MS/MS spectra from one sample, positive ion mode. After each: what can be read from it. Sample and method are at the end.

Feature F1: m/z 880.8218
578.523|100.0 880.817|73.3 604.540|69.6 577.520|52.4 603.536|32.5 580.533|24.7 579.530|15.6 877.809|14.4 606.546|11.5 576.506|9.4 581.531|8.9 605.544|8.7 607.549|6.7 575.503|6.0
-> Ion formula probably C55H108NO6+. What was isolated is the M+2 isotope of that ion. RT 641 s.

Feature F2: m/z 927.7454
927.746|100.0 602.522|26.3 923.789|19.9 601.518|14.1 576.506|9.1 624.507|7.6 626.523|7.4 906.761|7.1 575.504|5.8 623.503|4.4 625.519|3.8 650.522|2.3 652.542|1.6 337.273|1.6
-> Ion C59H100NaO6+, likely [M+Na]+ of C59H100O6; structure open. RT 616 s.
Annotated peaks: m/z 927.746 precursor; m/z 626.523 C39H71NaO4+•; m/z 624.507 C39H69NaO4+•

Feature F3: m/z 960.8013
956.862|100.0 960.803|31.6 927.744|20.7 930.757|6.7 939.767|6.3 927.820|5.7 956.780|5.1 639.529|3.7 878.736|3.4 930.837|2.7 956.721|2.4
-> Ion formula probably C62H106NO6+. Much of the strong signal is not assigned to this ion. RT 616 s.

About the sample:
Sample origin: Mus musculus
Sample: time: 10 months; treatment: maternal control diet plus BPA; material: plasma
Title: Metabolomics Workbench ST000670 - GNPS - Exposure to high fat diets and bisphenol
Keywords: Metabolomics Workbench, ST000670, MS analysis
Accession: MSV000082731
